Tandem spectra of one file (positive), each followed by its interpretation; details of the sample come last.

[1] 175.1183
44.9970 66 CHO2+
48.0434 80 CH6NO+
48.9703 61
57.0358 41
60.0448 118 C2H6NO+
60.0559 299
68.9958 40
70.0408 48
70.0659 999
71.0662 105
73.9072 58
74.0230 50 C2H4NO2+
84.0815 41
86.0229 154 C3H4NO2+
87.0081 41
99.0160 44
100.0390 123 C4H6NO2+
105.0021 46
112.0757 82
114.0174 40
116.0541 52
116.0692 130
130.0472 41
130.0970 299 C5H12N3O+
134.0462 48
149.0306 48
158.0907 78
175.1205 41
The ion is C6H15N4O2+. Class: Carboxylic acids and derivatives. Eluted at 1.4 min.

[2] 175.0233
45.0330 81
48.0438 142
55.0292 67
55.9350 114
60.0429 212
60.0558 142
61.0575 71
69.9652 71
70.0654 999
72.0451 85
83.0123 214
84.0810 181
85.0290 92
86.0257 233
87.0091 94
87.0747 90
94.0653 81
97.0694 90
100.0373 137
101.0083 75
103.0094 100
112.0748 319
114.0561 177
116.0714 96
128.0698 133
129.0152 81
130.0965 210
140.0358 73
Fragments with one fitting formula: 85.0290 C4H5O2+, 83.0123 C4H3O2+, 55.0292 C2H3N2+, 45.0330 C2H5O+. Eluted at 1.6 min.

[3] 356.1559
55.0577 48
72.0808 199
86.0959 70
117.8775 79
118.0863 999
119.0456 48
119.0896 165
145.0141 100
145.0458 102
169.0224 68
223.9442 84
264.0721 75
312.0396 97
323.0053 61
Fragments with one fitting formula: 118.0863 C5H12NO2+, 86.0959 C5H12N+, 72.0808 C4H10N+. Eluted at 1.8 min.

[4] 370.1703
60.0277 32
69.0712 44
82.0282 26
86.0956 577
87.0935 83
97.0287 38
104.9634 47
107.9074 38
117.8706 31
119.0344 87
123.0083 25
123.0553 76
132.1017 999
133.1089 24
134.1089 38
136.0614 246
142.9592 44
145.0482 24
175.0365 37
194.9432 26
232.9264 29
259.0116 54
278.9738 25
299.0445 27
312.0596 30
Fragments with one fitting formula: 132.1017 C6H14NO2+, 86.0956 C5H12N+. Eluted at 2.2 min.

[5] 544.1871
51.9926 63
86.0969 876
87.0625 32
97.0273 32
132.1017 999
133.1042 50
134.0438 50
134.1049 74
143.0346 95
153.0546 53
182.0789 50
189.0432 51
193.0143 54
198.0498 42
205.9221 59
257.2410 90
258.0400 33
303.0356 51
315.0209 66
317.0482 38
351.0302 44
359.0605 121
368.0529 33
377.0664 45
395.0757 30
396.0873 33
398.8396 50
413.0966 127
Fragments with one fitting formula: 153.0546 C8H9O3+, 132.1017 C6H14NO2+, 86.0969 C5H12N+. Eluted at 2.3 min.

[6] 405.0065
84.0437 59 C4H6NO+
86.0940 83
89.0455 74
97.0284 999 C5H5O2+
107.9888 57
108.9574 37
113.0342 183 C4H5N2O2+
123.0406 59
154.9509 65
164.0537 68
186.0756 79 C8H12NO4+
205.0350 79
213.0581 74
235.0681 87
270.0176 90
343.9804 65
[M+H]+ of C9H14N2O12P2; a weak lead is Uridine 5'-diphosphate, O=c1ccn(C2OC(COP(=O)(O)OP(=O)(O)O)C(O)C2O)c(=O)[nH]1 or something close to it. Eluted at 2.4 min.
Candidates for C9H14N2O12P2 [M+H]+, with the chance of each: Uridine 5'-diphosphate, O=c1ccn(C2OC(COP(=O)(O)OP(=O)(O)O)C(O)C2O)c(=O)[nH]1 46%; O=c1ccn(C2OC(CO)C(OP(=O)(O)OP(=O)(O)O)C2O)c(=O)[nH]1 6%; none of these 48%

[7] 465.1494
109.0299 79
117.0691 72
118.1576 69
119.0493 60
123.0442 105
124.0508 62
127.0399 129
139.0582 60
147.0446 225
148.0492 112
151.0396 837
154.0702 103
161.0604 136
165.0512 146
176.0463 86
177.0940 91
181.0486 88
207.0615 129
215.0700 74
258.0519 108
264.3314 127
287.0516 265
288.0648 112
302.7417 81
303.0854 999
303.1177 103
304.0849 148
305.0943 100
Fragments with one fitting formula: 123.0442 C7H7O2+, 117.0691 C9H9+. Eluted at 4.9 min.

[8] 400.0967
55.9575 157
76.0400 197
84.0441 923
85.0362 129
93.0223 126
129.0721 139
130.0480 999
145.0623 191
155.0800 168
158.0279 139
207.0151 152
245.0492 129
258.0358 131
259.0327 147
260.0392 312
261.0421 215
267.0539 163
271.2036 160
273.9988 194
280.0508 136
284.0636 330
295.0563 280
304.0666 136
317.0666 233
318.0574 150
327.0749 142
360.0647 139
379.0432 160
Fragments with one fitting formula: 84.0441 C4H6NO+, 76.0400 C2H6NO2+. Eluted at 5.4 min.

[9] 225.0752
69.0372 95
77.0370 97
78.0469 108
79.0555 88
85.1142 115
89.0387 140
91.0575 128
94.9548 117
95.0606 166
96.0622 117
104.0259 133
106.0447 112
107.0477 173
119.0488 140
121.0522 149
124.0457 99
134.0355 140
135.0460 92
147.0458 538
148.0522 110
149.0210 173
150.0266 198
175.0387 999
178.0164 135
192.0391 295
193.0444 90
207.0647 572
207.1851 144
The ion is C11H13O5+. Eluted at 5.5 min.

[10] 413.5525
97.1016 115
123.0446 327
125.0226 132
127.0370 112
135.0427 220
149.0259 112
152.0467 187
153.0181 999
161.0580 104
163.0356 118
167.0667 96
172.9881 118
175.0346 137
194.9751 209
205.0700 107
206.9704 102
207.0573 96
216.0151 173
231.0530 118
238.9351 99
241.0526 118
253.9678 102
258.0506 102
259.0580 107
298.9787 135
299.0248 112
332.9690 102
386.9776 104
Fragments with one fitting formula: 123.0446 C7H7O2+, 97.1016 C7H13+. Eluted at 6.1 min.

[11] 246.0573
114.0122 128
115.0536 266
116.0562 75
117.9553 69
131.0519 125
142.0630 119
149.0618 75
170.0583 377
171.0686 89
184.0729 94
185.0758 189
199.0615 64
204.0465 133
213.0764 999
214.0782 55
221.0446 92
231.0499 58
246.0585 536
Losses from the precursor: C2H2O to 204.0465. Fragments with one fitting formula: 115.0536 C9H7+. Eluted at 13.4 min.

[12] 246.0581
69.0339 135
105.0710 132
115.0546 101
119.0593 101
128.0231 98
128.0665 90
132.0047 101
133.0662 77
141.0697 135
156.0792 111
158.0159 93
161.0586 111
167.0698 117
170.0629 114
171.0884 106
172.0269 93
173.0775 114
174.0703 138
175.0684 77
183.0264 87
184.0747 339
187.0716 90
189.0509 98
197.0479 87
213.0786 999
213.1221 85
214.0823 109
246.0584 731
Tentative formulas, best first: C13H12NO2S+ 0.73. If C13H12NO2S+: fragments: 184.0747 C12H10NO+, 183.0264 C12H7S+, 161.0586 C10H9O2+, 141.0697 C11H9+, 115.0546 C9H7+, 69.0339 C4H5O+. Eluted at 13.8 min.

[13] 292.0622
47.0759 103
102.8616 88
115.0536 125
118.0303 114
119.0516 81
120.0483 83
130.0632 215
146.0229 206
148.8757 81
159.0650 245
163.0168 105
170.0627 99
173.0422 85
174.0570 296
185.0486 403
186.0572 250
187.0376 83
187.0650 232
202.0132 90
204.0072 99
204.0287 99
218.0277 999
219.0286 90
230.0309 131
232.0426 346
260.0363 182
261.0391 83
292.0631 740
Tentative composition C14H14NO4S+. This scan alone may not settle the call. Eluted at 14.8 min.

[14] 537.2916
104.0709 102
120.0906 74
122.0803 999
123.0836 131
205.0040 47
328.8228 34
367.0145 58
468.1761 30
Fragments with one fitting formula: 122.0803 C4H12NO3+, 104.0709 C4H10NO2+. Eluted at 16.3 min.

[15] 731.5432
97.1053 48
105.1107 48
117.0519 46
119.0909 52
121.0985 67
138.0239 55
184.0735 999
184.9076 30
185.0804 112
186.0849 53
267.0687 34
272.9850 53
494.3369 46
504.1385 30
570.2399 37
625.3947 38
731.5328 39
Likely the lipid PC 32:2 (C40H76NO8P, [M+H]+). The selected precursor is its M+1 isotope peak. Eluted at 17.6 min.

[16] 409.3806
55.0551 75
69.0720 119
93.0695 244 C7H9+
95.0846 319 C7H11+
105.0641 178
107.0849 86 C8H11+
121.1018 125
135.1149 147
137.1325 999 C10H17+
138.1380 69
145.1309 55
149.1325 169 C11H17+
151.1493 150
159.1146 67
163.1453 97
176.1567 161
180.1821 114
196.1250 72
201.1579 119
215.1818 108
237.1084 69
258.2248 155
261.2579 67 C19H33+
271.2450 64
368.3350 75
407.3713 100
409.3839 197 C30H49+ precursor
Tentative composition C30H49+. Eluted at 18.0 min.

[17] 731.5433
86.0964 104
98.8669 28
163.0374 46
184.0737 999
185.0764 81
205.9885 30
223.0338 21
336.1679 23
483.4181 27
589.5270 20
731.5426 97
Tentative composition C40H77NO8P+. The selected precursor is its M+1 isotope peak. Eluted at 18.5 min.

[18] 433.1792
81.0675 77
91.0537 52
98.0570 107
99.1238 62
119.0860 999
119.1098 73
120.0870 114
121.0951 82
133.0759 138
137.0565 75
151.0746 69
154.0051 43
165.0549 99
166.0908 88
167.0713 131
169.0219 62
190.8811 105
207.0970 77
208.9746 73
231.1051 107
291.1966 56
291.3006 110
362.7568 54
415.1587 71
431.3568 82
Fragments with one fitting formula: 133.0759 C8H9N2+, 119.0860 C9H11+, 91.0537 C7H7+. Eluted at 19.7 min.

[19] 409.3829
50.9711 95
81.0690 476 C6H9+
82.0732 97
83.0878 95
93.0682 236
95.0858 479 C7H11+
96.0874 174
107.0319 100
109.1003 389 C8H13+
123.1179 102
124.1207 123
125.0567 100
132.0928 97
135.1157 243 C10H15+
137.1320 999 C10H17+
138.1326 108
149.1345 118
151.1158 131
151.1465 131
152.1503 95
189.1636 248 C14H21+
191.1804 225
203.1801 115
205.1993 182
215.1787 241 C16H23+
245.2274 100
271.2452 97
409.3787 264 C30H49+ precursor
Tentative composition C30H49+. Eluted at 20.4 min.

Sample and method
Source: Nepenthes x ventrata
Instrument: Bruker Daltonics maXis series
This injection: time: 72 h; material: pitcher tissue; method: concentrated injection, positive mode; treatment: fed Drosophila melanogaster; extract: polar (methanol buffer)
Project: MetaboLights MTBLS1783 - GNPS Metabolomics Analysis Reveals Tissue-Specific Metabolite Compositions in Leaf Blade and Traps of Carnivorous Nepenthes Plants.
